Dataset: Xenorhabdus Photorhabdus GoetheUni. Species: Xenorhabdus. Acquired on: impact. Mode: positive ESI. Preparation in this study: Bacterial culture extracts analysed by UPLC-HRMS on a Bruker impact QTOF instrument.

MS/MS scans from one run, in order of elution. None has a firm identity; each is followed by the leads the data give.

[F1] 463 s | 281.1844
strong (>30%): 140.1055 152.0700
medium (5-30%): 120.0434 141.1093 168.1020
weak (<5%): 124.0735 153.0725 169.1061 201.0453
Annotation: Tentative composition C15H25N2O3+.
Peaks:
- 120.0434 C7H6NO+
- 140.1055 C8H14NO+
- 152.0700 C8H10NO2+
- 168.1020 C9H14NO2+

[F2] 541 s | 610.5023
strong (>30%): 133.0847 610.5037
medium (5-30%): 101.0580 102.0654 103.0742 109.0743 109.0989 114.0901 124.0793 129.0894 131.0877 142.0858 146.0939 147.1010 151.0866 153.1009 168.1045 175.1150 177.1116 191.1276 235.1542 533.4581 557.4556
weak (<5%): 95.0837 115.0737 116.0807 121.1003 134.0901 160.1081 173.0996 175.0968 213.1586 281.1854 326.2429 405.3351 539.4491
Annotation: Tentative composition C36H68NO6+.
Peaks:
- 95.0837 C7H11+
- 101.0580 C5H9O2+
- 103.0742 C5H11O2+
- 109.0989 C8H13+
- 115.0737 C6H11O2+
- 121.1003 C9H13+
- 129.0894 C7H13O2+
- 147.1010 C7H15O3+
- 191.1276 C9H19O4+
- 281.1854 C20H25O+
- 326.2429 C22H32NO+
- 405.3351 C26H45O3+
- 557.4556 C36H61O4+
- 610.5037 C36H68NO6+ precursor

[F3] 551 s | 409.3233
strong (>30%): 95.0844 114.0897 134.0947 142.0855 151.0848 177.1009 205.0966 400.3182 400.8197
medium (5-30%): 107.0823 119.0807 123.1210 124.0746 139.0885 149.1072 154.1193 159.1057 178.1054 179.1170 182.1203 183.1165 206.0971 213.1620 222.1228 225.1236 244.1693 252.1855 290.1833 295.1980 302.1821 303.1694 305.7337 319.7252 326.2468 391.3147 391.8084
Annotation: No formula scored well. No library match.

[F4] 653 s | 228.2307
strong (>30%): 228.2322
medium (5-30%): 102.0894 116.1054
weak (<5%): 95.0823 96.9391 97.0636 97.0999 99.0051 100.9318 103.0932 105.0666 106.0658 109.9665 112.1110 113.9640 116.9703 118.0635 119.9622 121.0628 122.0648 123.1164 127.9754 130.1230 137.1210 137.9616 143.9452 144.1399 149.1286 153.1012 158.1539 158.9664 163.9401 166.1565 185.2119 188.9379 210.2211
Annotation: Tentative composition C14H30NO+.
Candidates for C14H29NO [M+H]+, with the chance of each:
- Tetradecanamide, CCCCCCCCCCCCCC(N)=O (0.26)
- CC(=O)NCCCCCCCCCC(C)C (in silico) (0.03)
- something else (0.71)
Peaks:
- 97.0636 C6H9O+
- 97.0999 C7H13+
- 102.0894 C5H12NO+
- 112.1110 C7H14N+
- 116.1054 C6H14NO+
- 123.1164 C9H15+
- 130.1230 C7H16NO+
- 158.1539 C9H20NO+
- 166.1565 C11H20N+
- 210.2211 C14H28N+
- 228.2322 C14H30NO+ precursor

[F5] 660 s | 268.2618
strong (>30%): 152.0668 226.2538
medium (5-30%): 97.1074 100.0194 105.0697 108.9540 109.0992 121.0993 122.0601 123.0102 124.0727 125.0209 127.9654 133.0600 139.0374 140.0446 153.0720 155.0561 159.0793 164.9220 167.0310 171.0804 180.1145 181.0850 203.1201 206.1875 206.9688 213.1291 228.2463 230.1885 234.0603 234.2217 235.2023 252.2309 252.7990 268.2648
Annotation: Ion formula C17H34NO+; adduct and structure open. A better scan would help confirm this.

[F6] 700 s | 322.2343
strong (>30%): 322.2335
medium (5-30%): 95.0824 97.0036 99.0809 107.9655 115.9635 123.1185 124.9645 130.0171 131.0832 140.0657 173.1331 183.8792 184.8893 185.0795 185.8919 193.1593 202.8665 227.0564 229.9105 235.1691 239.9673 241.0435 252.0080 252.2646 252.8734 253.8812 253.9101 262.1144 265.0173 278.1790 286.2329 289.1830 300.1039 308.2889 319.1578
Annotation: Ion formula C17H33NNaO3+; adduct and structure open. Another ion of the same compound would help confirm this. Much of the strong signal is not assigned to this ion.

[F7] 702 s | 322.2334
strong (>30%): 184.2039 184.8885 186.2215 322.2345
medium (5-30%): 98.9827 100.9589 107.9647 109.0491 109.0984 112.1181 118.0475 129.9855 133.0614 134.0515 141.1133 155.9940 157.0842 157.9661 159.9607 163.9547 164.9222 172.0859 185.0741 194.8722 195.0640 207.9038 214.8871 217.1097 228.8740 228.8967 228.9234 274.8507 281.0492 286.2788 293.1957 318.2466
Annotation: Likely formula C17H33NO3 ([M+Na]+, ion C17H33NNaO3+). Another ion of the same compound would help confirm this.
Peaks:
- 118.0475 C4H8NO3+
- 133.0614 C7H10NaO+
- 157.0842 C8H13O3+
- 184.2039 C12H26N+
- 186.2215 C12H28N+
- 322.2345 C17H33NNaO3+ precursor

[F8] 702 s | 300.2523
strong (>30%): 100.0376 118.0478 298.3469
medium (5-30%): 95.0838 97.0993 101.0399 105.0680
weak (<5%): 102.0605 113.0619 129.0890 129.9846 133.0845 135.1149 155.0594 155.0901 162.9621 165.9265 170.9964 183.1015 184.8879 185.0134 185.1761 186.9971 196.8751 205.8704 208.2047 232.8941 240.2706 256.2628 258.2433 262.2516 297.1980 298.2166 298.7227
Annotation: Likely formula C17H33NO3 ([M+H]+, ion C17H34NO3+).
Candidates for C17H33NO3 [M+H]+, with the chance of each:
- tridecyl 2-acetamidoacetate, CCCCCCCCCCCCCOC(=O)CNC(C)=O (0.27)
- something else (0.73)
Peaks:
- 95.0838 C7H11+
- 97.0993 C7H13+
- 100.0376 C4H6NO2+
- 105.0680 C8H9+
- 118.0478 C4H8NO3+
- 129.0890 C7H13O2+

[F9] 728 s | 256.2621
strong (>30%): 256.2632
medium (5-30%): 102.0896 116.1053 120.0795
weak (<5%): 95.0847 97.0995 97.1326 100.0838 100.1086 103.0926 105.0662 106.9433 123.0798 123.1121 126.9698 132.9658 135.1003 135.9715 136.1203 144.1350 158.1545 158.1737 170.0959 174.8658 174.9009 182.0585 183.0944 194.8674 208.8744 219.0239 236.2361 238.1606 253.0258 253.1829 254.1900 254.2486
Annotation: Tentative composition C16H34NO+.

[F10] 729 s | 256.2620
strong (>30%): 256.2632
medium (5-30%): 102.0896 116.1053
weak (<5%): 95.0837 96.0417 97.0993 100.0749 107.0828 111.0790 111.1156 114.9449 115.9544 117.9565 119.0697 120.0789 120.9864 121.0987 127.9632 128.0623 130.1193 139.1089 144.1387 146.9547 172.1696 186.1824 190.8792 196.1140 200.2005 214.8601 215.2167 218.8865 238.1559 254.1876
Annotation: Likely formula C16H33NO ([M+H]+, ion C16H34NO+).
Candidates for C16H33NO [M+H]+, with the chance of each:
- Palmitamide, CCCCCCCCCCCCCCCC(N)=O (0.10)
- N,N-dimethyltetradecanamide, CCCCCCCCCCCCCC(=O)N(C)C (0.05)
- N-methylpentadecanamide, CCCCCCCCCCCCCCC(=O)NC (0.04)
- something else (0.81)
Peaks:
- 95.0837 C7H11+
- 97.0993 C7H13+
- 100.0749 C5H10NO+
- 102.0896 C5H12NO+
- 111.1156 C8H15+
- 116.1053 C6H14NO+
- 121.0987 C9H13+
- 144.1387 C8H18NO+
- 172.1696 C10H22NO+
- 186.1824 C11H24NO+
- 200.2005 C12H26NO+
- 256.2632 C16H34NO+ precursor

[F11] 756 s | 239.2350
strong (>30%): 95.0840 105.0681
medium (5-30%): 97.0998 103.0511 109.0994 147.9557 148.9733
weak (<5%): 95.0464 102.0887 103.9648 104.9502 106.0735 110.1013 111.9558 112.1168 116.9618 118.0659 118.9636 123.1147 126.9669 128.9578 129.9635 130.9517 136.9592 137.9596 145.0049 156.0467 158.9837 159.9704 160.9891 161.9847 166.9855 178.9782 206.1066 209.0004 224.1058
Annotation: Likely formula C16H30O ([M+H]+, ion C16H31O+). Much of the strong signal is not assigned to this ion.

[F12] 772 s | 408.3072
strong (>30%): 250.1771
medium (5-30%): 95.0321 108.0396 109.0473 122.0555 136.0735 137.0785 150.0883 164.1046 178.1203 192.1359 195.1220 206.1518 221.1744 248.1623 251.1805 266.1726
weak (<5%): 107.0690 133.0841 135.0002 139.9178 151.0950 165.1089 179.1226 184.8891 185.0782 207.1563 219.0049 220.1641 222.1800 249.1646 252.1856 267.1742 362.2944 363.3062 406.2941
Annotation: Tentative formulas, best first: C24H42NO4+ 0.63. If C24H42NO4+: assigned ions: 266.1726 C15H24NO3+, 250.1771 C15H24NO2+, 248.1623 C15H22NO2+, 221.1744 C11H25O4+, 206.1518 C13H20NO+, 192.1359 C12H18NO+, 178.1203 C11H16NO+, 164.1046 C10H14NO+, 151.0950 C6H15O4+, 150.0883 C9H12NO+, 137.0785 C5H13O4+, 109.0473 C3H9O4+, 95.0321 C2H7O4+. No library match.

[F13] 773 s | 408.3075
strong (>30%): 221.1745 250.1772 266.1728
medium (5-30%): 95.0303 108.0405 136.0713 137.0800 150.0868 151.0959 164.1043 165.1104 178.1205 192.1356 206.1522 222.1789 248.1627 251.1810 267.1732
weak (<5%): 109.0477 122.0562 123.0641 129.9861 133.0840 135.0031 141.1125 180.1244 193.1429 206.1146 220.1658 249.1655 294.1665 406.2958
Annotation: Tentative formulas, best first: C24H42NO4+ 0.78. If C24H42NO4+: fragments: 266.1728 C15H24NO3+, 250.1772 C15H24NO2+, 248.1627 C15H22NO2+, 221.1745 C11H25O4+, 206.1522 C13H20NO+, 193.1429 C9H21O4+, 192.1356 C12H18NO+, 178.1205 C11H16NO+, 164.1043 C10H14NO+, 151.0959 C6H15O4+, 137.0800 C5H13O4+, 109.0477 C3H9O4+. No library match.

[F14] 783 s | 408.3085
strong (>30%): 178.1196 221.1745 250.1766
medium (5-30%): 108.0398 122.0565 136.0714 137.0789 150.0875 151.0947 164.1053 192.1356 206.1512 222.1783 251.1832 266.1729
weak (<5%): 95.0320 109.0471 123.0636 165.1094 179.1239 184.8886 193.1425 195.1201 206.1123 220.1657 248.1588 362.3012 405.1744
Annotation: Tentative formulas, best first: C24H42NO4+ 0.87. If right, neutral C24H41NO4, [M+H]+. If C24H42NO4+: main product ions: 266.1729 C15H24NO3+, 250.1766 C15H24NO2+, 221.1745 C11H25O4+, 206.1512 C13H20NO+, 192.1356 C12H18NO+, 178.1196 C11H16NO+, 164.1053 C10H14NO+, 151.0947 C6H15O4+, 137.0789 C5H13O4+, 123.0636 C4H11O4+. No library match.

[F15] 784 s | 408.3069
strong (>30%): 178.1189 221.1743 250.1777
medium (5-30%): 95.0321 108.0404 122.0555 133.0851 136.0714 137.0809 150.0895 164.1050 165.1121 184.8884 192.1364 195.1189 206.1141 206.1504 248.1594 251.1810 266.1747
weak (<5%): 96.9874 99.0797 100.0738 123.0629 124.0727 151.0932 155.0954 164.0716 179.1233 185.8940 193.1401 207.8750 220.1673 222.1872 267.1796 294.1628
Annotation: Tentative formulas, best first: C24H42NO4+ 0.45. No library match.

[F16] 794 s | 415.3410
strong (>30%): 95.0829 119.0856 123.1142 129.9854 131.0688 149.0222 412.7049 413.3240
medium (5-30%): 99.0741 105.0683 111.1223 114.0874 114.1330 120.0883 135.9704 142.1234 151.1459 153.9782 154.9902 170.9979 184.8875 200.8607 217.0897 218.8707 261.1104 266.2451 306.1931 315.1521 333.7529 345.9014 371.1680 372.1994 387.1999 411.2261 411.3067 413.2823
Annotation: Tentative composition C24H47O5+. A better scan would help confirm this. Much of the strong signal is not assigned to this ion.
